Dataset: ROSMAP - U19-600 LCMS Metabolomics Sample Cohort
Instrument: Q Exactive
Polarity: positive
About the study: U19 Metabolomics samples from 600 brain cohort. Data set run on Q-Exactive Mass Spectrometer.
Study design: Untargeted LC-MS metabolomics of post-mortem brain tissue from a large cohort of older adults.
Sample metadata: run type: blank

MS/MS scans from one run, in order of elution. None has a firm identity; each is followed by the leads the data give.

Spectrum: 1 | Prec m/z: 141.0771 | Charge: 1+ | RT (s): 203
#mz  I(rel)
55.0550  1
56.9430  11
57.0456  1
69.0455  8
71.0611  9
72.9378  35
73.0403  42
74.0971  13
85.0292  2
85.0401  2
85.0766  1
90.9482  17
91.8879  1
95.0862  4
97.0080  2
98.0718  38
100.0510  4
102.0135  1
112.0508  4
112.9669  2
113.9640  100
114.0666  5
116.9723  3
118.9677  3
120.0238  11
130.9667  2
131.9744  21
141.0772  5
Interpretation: Best ion formula, uncertain: C5H9N4O+. Some main peaks are unassigned, so the spectrum may be mixed.

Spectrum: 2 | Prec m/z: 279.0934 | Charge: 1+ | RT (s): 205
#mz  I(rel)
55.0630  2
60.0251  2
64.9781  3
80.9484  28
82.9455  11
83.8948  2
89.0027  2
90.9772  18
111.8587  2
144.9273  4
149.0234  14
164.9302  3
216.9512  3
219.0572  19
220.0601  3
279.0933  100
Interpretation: Composition C18H16OP+; not identified further. This scan alone may not settle the call.

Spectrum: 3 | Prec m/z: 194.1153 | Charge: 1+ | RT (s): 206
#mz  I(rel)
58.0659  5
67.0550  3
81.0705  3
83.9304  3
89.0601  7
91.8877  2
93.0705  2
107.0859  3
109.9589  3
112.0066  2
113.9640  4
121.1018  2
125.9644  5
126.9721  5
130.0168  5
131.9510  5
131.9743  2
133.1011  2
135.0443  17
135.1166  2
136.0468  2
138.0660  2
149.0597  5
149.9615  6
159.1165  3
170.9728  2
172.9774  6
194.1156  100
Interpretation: Likely inorganic or metal-containing ion. This scan alone may not settle the call. (p = 0.78)

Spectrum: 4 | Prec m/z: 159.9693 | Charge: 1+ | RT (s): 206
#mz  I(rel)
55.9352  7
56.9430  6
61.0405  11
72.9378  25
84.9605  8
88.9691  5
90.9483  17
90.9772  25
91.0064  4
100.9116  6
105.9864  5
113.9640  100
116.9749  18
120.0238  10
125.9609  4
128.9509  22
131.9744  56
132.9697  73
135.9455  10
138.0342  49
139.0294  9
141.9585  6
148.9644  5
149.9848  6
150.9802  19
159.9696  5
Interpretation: Likely inorganic or metal-containing ion. (p = 0.80)

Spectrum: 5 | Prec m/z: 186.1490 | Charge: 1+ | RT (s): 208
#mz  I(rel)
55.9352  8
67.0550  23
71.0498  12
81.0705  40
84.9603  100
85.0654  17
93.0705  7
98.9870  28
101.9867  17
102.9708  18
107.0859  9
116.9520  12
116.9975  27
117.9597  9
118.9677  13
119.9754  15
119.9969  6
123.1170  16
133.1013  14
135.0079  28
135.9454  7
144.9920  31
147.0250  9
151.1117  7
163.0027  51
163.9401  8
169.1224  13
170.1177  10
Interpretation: Fragment formulas: 123.1170 C9H15+, 85.0654 C5H9O+, 81.0705 C6H9+, 67.0550 C5H7+. Composition C10H20NO2+; not identified further. Some main peaks are unassigned, so the spectrum may be mixed.

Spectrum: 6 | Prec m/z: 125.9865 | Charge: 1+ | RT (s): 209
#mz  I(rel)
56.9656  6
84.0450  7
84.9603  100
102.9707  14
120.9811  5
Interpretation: Probably not a sample metabolite as such: calcium adduct ion, CaC3H4NO2+. (p = 0.65)

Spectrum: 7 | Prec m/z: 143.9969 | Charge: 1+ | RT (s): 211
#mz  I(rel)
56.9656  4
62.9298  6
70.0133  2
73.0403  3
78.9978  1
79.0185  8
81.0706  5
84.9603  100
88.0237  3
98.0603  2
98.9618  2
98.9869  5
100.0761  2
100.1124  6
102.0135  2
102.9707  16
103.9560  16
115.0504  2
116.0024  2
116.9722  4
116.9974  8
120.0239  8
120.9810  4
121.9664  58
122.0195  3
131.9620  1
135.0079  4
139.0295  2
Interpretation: Likely inorganic or metal-containing ion. (p = 0.80)

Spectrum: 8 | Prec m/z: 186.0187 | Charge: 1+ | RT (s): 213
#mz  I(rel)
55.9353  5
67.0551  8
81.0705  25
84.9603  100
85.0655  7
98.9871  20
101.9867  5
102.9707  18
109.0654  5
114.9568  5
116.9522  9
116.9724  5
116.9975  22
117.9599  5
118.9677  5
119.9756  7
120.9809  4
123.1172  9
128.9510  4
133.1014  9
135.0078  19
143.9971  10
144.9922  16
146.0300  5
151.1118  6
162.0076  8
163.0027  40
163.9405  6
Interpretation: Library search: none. No formula scored well.

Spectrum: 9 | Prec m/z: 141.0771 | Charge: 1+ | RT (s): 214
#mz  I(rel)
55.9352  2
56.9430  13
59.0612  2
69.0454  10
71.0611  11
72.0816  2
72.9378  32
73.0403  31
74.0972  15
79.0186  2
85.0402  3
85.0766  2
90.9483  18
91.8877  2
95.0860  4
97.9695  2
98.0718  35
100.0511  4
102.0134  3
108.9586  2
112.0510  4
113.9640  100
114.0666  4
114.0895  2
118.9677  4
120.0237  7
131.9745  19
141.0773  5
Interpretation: Assigned ions: 98.0718 C4H8N3+, 73.0403 C2H5N2O+, 71.0611 C3H7N2+. Best ion formula, uncertain: C5H9N4O+. Some main peaks are unassigned, so the spectrum may be mixed.

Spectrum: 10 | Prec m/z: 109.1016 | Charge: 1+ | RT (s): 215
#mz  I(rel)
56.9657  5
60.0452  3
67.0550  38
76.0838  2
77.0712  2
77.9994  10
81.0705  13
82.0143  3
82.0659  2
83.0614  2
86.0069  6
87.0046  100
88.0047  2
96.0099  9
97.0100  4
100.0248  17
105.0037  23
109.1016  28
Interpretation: Composition C8H13+; not identified further. May be an in-source fragment. Some main peaks are unassigned, so the spectrum may be mixed.

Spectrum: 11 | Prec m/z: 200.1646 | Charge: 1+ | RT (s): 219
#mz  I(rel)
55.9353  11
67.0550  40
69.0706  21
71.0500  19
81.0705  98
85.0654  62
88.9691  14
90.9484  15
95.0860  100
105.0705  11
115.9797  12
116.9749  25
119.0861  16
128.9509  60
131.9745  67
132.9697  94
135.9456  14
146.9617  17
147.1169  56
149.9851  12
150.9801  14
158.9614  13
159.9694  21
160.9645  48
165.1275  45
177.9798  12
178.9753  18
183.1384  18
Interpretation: Main product ions: 95.0860 C7H11+, 81.0705 C6H9+. Best ion formula, uncertain: C11H22NO2+. (p = 0.56)

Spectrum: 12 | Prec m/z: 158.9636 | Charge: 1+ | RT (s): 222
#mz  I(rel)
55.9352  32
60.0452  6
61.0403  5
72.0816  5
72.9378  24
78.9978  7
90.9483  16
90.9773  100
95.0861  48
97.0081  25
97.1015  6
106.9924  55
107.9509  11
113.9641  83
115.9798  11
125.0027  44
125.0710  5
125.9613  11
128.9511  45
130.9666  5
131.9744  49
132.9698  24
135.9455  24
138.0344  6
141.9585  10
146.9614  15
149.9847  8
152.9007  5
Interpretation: Likely inorganic or metal-containing ion. (p = 0.80)

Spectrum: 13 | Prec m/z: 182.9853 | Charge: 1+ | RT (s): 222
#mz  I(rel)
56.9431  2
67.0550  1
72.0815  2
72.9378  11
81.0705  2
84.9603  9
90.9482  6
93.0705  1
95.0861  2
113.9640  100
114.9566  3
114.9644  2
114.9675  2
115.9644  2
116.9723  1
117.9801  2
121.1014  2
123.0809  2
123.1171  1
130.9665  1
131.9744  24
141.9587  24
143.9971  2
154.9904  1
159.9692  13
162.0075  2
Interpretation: Likely inorganic or metal-containing ion. (p = 0.80)

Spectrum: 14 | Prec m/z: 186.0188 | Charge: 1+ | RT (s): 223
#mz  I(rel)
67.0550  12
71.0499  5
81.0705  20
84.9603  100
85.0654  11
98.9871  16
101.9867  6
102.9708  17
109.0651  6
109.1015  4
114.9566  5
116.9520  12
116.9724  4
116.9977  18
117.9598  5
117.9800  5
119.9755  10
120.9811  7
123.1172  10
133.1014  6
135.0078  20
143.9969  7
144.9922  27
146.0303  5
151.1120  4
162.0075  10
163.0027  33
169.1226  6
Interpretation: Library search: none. No formula scored well.

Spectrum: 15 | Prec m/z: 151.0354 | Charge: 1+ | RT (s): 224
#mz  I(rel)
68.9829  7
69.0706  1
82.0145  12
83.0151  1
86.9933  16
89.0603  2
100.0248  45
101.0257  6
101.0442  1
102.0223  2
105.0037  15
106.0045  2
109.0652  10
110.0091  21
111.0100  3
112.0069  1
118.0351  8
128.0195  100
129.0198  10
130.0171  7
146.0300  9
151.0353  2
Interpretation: Probably not a sample metabolite as such: magnesium adduct ion, MgC5H7N2O2+. (p = 0.79)

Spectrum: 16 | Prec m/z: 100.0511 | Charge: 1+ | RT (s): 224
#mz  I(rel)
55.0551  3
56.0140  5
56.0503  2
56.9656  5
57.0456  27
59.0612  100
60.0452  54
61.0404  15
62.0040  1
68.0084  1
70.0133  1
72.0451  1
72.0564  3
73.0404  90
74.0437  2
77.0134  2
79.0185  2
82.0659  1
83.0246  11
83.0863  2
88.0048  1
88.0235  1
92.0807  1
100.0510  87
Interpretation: Best ion formula, uncertain: C3H6N3O+. The call may need more than this one scan. (p = 0.75).
Chance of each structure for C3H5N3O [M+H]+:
  cyanomethylurea, N#CCNC(N)=O: 0.11
  5-amino-1H-imidazol-4-ol, Nc1[nH]cnc1O: 0.04
  N=C1OC(=N)C1N (in silico): 0.04
  4-amino-1,3-dihydroimidazol-2-one, Nc1c[nH]c(=O)[nH]1: 0.03
  2,5-dihydro-1H-1,3,5-triazin-6-one, O=C1NC=NCN1: 0.03
  none of these: 0.75

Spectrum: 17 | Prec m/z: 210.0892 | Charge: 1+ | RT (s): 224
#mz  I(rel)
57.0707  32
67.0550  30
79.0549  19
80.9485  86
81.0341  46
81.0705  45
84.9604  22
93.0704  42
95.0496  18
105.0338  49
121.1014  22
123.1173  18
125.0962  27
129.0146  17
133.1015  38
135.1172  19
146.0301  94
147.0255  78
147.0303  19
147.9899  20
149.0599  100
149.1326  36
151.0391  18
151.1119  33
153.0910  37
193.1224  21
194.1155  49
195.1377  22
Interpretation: Best ion formula, uncertain: C9H17KNO2+. Another ion of the same compound would help confirm this.

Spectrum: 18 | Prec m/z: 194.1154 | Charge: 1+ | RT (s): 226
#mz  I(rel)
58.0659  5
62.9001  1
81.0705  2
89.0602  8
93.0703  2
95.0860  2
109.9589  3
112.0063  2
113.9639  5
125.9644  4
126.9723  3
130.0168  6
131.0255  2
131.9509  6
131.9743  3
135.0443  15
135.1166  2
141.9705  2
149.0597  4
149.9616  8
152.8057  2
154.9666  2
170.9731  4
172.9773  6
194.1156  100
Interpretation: Likely inorganic or metal-containing ion. This scan alone may not settle the call. (p = 0.78)

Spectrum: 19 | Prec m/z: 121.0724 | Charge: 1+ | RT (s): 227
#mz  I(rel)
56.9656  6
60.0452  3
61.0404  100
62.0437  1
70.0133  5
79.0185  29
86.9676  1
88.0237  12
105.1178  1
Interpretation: Best ion formula, uncertain: C2H9N4O2+. (p = 0.90)
